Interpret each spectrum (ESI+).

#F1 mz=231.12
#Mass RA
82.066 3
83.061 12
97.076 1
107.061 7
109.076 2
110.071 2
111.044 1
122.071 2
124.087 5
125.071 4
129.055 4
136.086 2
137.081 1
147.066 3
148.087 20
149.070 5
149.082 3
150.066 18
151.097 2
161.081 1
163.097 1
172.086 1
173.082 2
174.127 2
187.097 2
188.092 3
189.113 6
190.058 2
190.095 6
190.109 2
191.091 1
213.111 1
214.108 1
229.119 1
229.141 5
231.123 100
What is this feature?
Low-mass fragments fit 163.097 C7H15O4+, 161.081 C7H13O4+, 151.097 C6H15O4+, 149.082 C6H13O4+, 137.081 C5H13O4+, 125.071 C6H9N2O+, 124.087 C6H10N3+, 122.071 C6H8N3+, 110.071 C5H8N3+, 109.076 C6H9N2+, 107.061 C6H7N2+, 97.076 C5H9N2+. Retention time: 20.4 min.

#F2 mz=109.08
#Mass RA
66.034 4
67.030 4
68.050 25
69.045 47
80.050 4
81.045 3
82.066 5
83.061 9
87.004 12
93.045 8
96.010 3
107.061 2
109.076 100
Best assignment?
No confident match or formula. Retention time: 20.3 min.

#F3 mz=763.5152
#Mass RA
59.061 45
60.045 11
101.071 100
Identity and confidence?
Low-mass fragments fit 101.071 C4H9N2O+, 60.045 C2H6NO+, 59.061 C2H7N2+. Retention time: 20.4 min.

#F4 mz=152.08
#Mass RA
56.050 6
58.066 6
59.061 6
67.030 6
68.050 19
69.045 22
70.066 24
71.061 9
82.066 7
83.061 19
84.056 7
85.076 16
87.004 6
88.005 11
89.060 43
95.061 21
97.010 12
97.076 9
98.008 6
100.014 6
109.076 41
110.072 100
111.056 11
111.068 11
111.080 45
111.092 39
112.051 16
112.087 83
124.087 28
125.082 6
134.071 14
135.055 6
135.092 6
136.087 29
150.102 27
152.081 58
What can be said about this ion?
Low-mass fragments fit 136.087 C7H10N3+, 134.071 C7H8N3+, 124.087 C6H10N3+, 112.087 C5H10N3+, 110.072 C5H8N3+, 97.076 C5H9N2+, 89.060 C4H9O2+, 85.076 C4H9N2+, 84.056 C3H6N3+, 83.061 C4H7N2+, 82.066 C5H8N+, 71.061 C3H7N2+, 70.066 C4H8N+, 69.045 C3H5N2+, 68.050 C4H6N+, 59.061 C2H7N2+. Retention time: 20.4 min.

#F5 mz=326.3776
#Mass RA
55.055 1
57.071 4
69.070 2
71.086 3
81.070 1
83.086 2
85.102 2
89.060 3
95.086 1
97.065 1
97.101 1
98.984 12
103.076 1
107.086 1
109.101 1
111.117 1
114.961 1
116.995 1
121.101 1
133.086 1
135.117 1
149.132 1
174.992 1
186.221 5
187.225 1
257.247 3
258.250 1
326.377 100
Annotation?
Low-mass fragments fit 111.117 C8H15+, 109.101 C8H13+, 103.076 C5H11O2+, 97.101 C7H13+, 95.086 C7H11+, 89.060 C4H9O2+, 85.102 C6H13+, 83.086 C6H11+, 81.070 C6H9+, 71.086 C5H11+, 69.070 C5H9+, 57.071 C4H9+. Retention time: 20.3 min.

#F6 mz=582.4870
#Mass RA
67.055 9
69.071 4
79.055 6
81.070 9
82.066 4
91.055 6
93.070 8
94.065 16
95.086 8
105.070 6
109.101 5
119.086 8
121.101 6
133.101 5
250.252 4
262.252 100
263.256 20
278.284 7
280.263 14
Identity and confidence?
Low-mass fragments fit 133.101 C10H13+, 121.101 C9H13+, 119.086 C9H11+, 105.070 C8H9+, 95.086 C7H11+, 94.065 C6H8N+, 93.070 C7H9+, 91.055 C7H7+, 81.070 C6H9+, 79.055 C6H7+, 67.055 C5H7+. Retention time: 20.4 min.

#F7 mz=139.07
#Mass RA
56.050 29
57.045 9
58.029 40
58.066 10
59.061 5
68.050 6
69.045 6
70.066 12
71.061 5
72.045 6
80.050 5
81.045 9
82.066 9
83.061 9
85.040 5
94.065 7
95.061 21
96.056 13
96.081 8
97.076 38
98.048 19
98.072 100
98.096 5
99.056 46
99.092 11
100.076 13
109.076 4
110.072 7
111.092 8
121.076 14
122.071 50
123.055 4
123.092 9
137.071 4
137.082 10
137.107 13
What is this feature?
No annotation. Retention time: 20.4 min.

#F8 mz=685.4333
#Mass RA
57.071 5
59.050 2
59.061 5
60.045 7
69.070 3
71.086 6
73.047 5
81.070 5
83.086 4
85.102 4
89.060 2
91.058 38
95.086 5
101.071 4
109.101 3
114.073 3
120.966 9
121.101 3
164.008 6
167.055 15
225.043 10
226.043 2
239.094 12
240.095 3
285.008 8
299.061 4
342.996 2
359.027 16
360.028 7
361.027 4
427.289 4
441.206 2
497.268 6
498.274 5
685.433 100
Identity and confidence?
Low-mass fragments fit 109.101 C8H13+, 101.071 C4H9N2O+, 95.086 C7H11+, 85.102 C6H13+, 83.086 C6H11+, 81.070 C6H9+, 71.086 C5H11+, 69.070 C5H9+, 60.045 C2H6NO+, 59.061 C2H7N2+, 59.050 C3H7O+, 57.071 C4H9+. Retention time: 20.4 min.

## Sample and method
Organism or sample type: Nostoc punctiforme
Mass spectrometer: Q Exactive
Study design: Nostoc punctiforme wild type and a pks2 knockout mutant were grown on nitrogen-replete (BG11) and nitrogen-free (BG110) agar. Colonies and surrounding agar were extracted to compare metabolite profiles between mutant and wild type.
Preparation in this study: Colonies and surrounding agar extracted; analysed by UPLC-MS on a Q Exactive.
Run details: medium: BG110 agar (no nitrogen); extract: colony and surrounding agar; genotype: wild type; strain: ATCC 29133 (PCC 73102)
Dataset: Nostoc punctiforme ATCC 29133
